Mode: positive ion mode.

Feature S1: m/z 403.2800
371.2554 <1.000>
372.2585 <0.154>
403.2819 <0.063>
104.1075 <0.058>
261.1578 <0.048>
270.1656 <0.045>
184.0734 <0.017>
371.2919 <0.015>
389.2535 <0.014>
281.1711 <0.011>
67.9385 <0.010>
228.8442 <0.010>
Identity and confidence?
Neutral losses: CH4O to 371.2554. Tentative formulas, best first: C20H39N2O6+ (score 0.52, explains 66%). Top candidate: [M+H]+ of C20H38N2O6. If C20H39N2O6+: fragments: 371.2554 C19H35N2O5+, 104.1075 C5H14NO+. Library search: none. Retention time: 23.2 min.

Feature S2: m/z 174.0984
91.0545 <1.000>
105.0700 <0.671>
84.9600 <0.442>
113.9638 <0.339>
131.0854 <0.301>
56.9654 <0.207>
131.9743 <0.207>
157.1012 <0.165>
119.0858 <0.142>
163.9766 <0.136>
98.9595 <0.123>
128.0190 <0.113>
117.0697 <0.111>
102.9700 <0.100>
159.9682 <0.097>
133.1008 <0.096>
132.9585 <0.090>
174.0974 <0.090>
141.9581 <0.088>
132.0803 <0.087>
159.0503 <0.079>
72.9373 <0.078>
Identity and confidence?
Fragments with one fitting formula: 105.0700 C8H9+, 91.0545 C7H7+. No formula scored well. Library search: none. Retention time: 23.4 min.

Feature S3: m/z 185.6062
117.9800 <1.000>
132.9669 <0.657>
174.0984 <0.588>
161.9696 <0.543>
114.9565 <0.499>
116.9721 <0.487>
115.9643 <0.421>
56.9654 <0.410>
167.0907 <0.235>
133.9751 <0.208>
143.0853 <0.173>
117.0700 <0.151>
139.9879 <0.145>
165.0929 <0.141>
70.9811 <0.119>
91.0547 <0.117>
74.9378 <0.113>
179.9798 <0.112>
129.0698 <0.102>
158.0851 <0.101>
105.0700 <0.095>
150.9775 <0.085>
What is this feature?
No formula scored well. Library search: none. Retention time: 23.5 min.

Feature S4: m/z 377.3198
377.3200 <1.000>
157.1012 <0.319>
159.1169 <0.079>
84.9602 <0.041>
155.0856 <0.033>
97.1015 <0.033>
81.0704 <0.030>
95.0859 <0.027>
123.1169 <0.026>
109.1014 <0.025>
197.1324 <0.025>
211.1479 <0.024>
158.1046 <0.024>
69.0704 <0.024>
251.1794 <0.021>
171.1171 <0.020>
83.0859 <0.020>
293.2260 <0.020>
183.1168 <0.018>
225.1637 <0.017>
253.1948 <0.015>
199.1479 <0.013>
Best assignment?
Best ion formula, uncertain: C28H41+. Class: Steroids and steroid derivatives. Retention time: 23.5 min.
Peak formulas, by exact mass: 69.0704 = C5H9+; 81.0704 = C6H9+; 83.0859 = C6H11+; 95.0859 = C7H11+; 97.1015 = C7H13+; 109.1014 = C8H13+; 123.1169 = C9H15+; 155.0856 = C12H11+; 157.1012 = C12H13+; 159.1169 = C12H15+; 171.1171 = C13H15+; 183.1168 = C14H15+; 197.1324 = C15H17+; 199.1479 = C15H19+; 211.1479 = C16H19+; 225.1637 = C17H21+; 251.1794 = C19H23+; 253.1948 = C19H25+; 293.2260 = C22H29+ (loss of C6H12); 377.3200 = C28H41+ (precursor)

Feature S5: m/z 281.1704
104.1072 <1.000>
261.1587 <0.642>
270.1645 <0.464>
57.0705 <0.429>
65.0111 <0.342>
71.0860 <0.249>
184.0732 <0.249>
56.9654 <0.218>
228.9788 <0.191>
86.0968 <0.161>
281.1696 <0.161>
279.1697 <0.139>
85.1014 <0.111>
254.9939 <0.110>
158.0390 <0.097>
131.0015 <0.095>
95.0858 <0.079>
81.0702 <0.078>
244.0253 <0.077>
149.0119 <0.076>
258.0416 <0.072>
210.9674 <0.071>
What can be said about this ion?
Fragments with one fitting formula: 104.1072 C5H14NO+, 95.0858 C7H11+, 86.0968 C5H12N+, 85.1014 C6H13+, 81.0702 C6H9+, 71.0860 C5H11+, 57.0705 C4H9+. No formula scored well. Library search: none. Retention time: 23.2 min.

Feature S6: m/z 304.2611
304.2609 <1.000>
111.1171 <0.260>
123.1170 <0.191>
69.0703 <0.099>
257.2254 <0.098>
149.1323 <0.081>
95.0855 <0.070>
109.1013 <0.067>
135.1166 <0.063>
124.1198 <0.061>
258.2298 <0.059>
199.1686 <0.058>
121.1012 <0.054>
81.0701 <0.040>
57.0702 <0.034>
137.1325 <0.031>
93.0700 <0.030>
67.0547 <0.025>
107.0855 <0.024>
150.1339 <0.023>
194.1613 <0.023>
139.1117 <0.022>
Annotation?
Tentatively the lipid FA 18:1 amide (C18H35NO, [M+Na]+). This ion alone may not settle the call. Retention time: 23.4 min.
Peak formulas, by exact mass: 57.0702 = C4H9+; 67.0547 = C5H7+; 69.0703 = C5H9+; 81.0701 = C6H9+; 93.0700 = C7H9+; 95.0855 = C7H11+; 107.0855 = C8H11+; 109.1013 = C8H13+; 111.1171 = C8H15+; 121.1012 = C9H13+; 123.1170 = C9H15+; 135.1166 = C10H15+; 137.1325 = C10H17+; 139.1117 = C9H15O+; 149.1323 = C11H17+; 304.2609 = C18H35NNaO+ (precursor)

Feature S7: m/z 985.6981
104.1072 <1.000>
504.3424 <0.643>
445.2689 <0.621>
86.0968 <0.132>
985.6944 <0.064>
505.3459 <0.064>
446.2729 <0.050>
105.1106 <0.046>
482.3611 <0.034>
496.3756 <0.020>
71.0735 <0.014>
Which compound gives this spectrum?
Best ion formula, uncertain: C48H104N2NaO12P2+. Class: Glycerophospholipids. Retention time: 23.2 min.
Peak formulas, by exact mass: 86.0968 = C5H12N+; 104.1072 = C5H14NO+; 504.3424 = C24H52NNaO6P+; 985.6944 = C48H104N2NaO12P2+ (precursor)

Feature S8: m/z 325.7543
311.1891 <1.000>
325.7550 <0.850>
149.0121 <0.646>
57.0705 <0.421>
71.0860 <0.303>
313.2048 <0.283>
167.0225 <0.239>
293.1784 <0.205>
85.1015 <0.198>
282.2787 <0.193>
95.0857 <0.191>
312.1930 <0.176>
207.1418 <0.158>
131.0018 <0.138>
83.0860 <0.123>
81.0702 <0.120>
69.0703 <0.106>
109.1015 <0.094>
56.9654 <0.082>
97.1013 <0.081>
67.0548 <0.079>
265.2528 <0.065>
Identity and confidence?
Fragments with one fitting formula: 109.1015 C8H13+, 97.1013 C7H13+, 95.0857 C7H11+, 85.1015 C6H13+, 83.0860 C6H11+, 81.0702 C6H9+, 71.0860 C5H11+, 69.0703 C5H9+, 67.0548 C5H7+, 57.0705 C4H9+. No formula scored well. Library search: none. Retention time: 23.3 min.

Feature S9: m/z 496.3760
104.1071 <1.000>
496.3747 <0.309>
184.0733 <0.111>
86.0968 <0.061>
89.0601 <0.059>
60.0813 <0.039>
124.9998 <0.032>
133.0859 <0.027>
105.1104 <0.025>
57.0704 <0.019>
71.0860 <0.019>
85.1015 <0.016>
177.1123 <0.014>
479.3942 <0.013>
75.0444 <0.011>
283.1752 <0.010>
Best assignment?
Probably LPC O-17:0, C25H54NO6P, as [M+H]+. Retention time: 23.6 min.
Peak formulas, by exact mass: 86.0968 = C5H12N+; 104.1071 = C5H14NO+; 184.0733 = C5H15NO4P+; 496.3747 = C25H55NO6P+ (precursor)

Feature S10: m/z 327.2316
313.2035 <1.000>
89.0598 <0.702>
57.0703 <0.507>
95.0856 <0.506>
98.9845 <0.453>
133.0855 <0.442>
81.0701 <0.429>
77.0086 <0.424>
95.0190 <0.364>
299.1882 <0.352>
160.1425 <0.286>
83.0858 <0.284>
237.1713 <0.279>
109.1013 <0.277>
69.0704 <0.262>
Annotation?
Best ion formula, uncertain: C22H31O2+. Retention time: 23.5 min.

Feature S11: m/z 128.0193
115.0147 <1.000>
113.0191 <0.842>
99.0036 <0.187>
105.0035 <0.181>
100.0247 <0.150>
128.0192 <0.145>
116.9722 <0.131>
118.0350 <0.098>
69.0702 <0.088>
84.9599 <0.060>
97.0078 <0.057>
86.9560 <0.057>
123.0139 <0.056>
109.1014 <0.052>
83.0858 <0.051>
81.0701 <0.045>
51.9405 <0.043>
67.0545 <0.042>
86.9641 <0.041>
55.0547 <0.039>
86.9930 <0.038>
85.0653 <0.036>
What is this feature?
Neutral losses: CO to 100.0247. No formula scored well. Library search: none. Retention time: 23.4 min.

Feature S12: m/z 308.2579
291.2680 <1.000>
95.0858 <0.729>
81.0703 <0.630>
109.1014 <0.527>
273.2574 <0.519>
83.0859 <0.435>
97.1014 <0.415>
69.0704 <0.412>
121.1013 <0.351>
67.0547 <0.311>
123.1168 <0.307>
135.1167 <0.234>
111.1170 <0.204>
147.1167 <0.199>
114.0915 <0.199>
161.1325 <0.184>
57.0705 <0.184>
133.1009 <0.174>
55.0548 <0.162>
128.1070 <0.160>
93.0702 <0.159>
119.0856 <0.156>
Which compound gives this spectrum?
Best ion formula, uncertain: C19H34NO2+. Retention time: 23.6 min.
Peak formulas, by exact mass: 55.0548 = C4H7+; 57.0705 = C4H9+; 67.0547 = C5H7+; 69.0704 = C5H9+; 81.0703 = C6H9+; 83.0859 = C6H11+; 93.0702 = C7H9+; 95.0858 = C7H11+; 97.1014 = C7H13+; 109.1014 = C8H13+; 111.1170 = C8H15+; 114.0915 = C6H12NO+; 119.0856 = C9H11+; 121.1013 = C9H13+; 123.1168 = C9H15+; 128.1070 = C7H14NO+; 133.1009 = C10H13+; 135.1167 = C10H15+; 147.1167 = C11H15+; 161.1325 = C12H17+

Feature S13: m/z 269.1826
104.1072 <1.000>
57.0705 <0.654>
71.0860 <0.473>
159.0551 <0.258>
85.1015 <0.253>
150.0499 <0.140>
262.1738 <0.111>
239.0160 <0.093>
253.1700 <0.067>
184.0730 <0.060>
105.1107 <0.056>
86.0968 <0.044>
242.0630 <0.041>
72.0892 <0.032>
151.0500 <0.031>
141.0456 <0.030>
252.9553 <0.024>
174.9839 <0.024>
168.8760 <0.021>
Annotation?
Fragments with one fitting formula: 104.1072 C5H14NO+, 85.1015 C6H13+, 71.0860 C5H11+, 57.0705 C4H9+. No formula scored well. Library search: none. Retention time: 23.2 min.

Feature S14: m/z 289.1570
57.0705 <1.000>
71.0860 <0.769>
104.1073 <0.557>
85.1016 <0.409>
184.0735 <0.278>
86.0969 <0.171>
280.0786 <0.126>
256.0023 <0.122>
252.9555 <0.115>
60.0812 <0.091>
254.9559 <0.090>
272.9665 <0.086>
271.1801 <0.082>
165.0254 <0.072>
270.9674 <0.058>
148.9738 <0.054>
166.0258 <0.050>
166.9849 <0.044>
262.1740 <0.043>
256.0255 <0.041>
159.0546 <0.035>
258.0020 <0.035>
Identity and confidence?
Fragments with one fitting formula: 104.1073 C5H14NO+, 86.0969 C5H12N+, 85.1016 C6H13+, 71.0860 C5H11+, 60.0812 C3H10N+, 57.0705 C4H9+. Tentative formulas, best first: C13H25N2O3S+ (score 0.13, explains 50%). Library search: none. Retention time: 23.2 min.

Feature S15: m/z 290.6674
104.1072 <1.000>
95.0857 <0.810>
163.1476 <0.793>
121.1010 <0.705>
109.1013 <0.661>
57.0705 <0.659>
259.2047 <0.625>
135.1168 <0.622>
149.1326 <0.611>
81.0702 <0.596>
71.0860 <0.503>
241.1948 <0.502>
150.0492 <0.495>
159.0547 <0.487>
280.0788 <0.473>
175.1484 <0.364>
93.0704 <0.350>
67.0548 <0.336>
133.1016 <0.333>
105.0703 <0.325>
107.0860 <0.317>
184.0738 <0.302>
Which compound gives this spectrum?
Fragments with one fitting formula: 81.0702 C6H9+, 71.0860 C5H11+, 67.0548 C5H7+, 57.0705 C4H9+. No formula scored well. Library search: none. Retention time: 23.6 min.

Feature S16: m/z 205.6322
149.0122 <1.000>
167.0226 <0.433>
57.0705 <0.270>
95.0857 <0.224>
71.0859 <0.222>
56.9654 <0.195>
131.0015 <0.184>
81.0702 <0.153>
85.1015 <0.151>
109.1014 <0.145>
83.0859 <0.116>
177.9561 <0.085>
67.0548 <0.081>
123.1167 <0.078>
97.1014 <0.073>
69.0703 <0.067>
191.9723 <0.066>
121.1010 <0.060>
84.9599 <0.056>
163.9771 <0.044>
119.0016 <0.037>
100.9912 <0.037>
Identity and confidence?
No formula scored well. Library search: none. Retention time: 23.3 min.

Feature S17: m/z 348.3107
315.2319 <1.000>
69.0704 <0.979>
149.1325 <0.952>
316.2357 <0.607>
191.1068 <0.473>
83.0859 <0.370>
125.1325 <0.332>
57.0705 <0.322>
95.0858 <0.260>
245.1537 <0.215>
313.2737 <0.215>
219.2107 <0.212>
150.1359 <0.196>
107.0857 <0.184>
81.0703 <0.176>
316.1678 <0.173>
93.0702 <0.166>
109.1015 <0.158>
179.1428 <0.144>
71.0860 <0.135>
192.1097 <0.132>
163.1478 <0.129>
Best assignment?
Best ion formula, uncertain: C19H42NO4+. Retention time: 23.5 min.
Peak formulas, by exact mass: 57.0705 = C4H9+; 69.0704 = C5H9+; 71.0860 = C5H11+; 81.0703 = C6H9+; 83.0859 = C6H11+; 93.0702 = C7H9+; 95.0858 = C7H11+; 107.0857 = C8H11+; 109.1015 = C8H13+; 125.1325 = C9H17+; 149.1325 = C11H17+; 163.1478 = C12H19+; 179.1428 = C12H19O+; 219.2107 = C16H27+; 313.2737 = C19H37O3+ (loss of H2O + NH3)

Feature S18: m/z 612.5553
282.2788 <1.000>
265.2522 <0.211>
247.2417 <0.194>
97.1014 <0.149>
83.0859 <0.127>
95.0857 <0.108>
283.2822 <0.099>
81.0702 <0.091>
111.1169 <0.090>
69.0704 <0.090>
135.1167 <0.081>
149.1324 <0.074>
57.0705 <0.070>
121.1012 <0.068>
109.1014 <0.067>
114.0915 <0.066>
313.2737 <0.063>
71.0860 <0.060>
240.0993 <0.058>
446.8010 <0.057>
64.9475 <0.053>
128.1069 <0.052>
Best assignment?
Best ion formula, uncertain: C37H74NO5+. Retention time: 23.3 min.
Peak formulas, by exact mass: 57.0705 = C4H9+; 69.0704 = C5H9+; 71.0860 = C5H11+; 81.0702 = C6H9+; 83.0859 = C6H11+; 95.0857 = C7H11+; 97.1014 = C7H13+; 109.1014 = C8H13+; 111.1169 = C8H15+; 121.1012 = C9H13+; 135.1167 = C10H15+; 149.1324 = C11H17+; 247.2417 = C18H31+; 265.2522 = C18H33O+; 282.2788 = C18H36NO+; 313.2737 = C19H37O3+

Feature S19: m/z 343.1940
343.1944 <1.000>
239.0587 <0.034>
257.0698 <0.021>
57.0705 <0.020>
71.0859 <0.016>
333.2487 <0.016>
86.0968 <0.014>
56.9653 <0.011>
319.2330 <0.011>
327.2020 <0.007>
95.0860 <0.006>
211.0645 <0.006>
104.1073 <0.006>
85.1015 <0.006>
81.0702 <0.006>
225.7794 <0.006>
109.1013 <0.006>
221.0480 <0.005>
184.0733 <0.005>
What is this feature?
Fragments with one fitting formula: 109.1013 C8H13+, 104.1073 C5H14NO+, 95.0860 C7H11+, 86.0968 C5H12N+, 85.1015 C6H13+, 81.0702 C6H9+, 71.0859 C5H11+, 57.0705 C4H9+. No formula scored well. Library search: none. Retention time: 23.7 min.

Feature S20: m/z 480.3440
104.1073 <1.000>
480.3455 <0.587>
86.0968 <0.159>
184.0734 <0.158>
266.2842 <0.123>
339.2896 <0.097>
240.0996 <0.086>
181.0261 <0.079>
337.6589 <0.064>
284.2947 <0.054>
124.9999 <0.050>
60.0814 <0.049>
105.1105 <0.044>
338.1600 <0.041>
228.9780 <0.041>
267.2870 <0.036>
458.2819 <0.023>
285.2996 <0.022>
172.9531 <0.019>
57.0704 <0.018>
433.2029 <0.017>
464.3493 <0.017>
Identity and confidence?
Probably LPC O-16:1, C24H50NO6P, as [M+H]+. Retention time: 23.1 min.
Peak formulas, by exact mass: 60.0814 = C3H10N+; 86.0968 = C5H12N+; 104.1073 = C5H14NO+; 124.9999 = C2H6O4P+; 181.0261 = C5H10O5P+; 184.0734 = C5H15NO4P+; 240.0996 = C8H19NO5P+; 266.2842 = C18H36N+; 284.2947 = C18H38NO+; 339.2896 = C21H39O3+; 480.3455 = C24H51NO6P+ (precursor)

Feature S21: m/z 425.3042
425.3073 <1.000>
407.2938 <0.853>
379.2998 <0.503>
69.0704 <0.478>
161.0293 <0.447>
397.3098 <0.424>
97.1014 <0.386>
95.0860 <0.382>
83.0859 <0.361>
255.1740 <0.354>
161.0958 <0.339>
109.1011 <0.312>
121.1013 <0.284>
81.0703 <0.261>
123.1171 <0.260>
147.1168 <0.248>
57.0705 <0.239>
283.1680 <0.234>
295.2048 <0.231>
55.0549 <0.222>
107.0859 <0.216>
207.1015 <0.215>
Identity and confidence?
Best ion formula, uncertain: C28H41O3+. Retention time: 23.4 min.
Peak formulas, by exact mass: 55.0549 = C4H7+; 57.0705 = C4H9+; 69.0704 = C5H9+; 81.0703 = C6H9+; 83.0859 = C6H11+; 95.0860 = C7H11+; 97.1014 = C7H13+; 107.0859 = C8H11+; 109.1011 = C8H13+; 121.1013 = C9H13+; 123.1171 = C9H15+; 147.1168 = C11H15+; 161.0958 = C11H13O+; 207.1015 = C12H15O3+; 255.1740 = C18H23O+; 379.2998 = C27H39O+ (loss of CH2O2); 397.3098 = C27H41O2+ (loss of CO); 407.2938 = C28H39O2+ (loss of H2O); 425.3073 = C28H41O3+ (precursor)

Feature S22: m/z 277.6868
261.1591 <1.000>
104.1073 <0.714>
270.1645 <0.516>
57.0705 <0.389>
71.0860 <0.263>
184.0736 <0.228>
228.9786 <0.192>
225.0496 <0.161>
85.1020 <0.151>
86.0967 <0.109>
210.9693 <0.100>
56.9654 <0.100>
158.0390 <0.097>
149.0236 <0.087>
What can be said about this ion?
Fragments with one fitting formula: 71.0860 C5H11+, 57.0705 C4H9+. No formula scored well. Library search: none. Retention time: 23.2 min.

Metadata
Organism: Pavona decussata
MS platform: ThermoTM Q-ExactiveTM mass spectrometer
Preparation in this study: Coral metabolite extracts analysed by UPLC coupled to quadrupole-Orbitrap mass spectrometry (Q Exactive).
Material: coral
Project: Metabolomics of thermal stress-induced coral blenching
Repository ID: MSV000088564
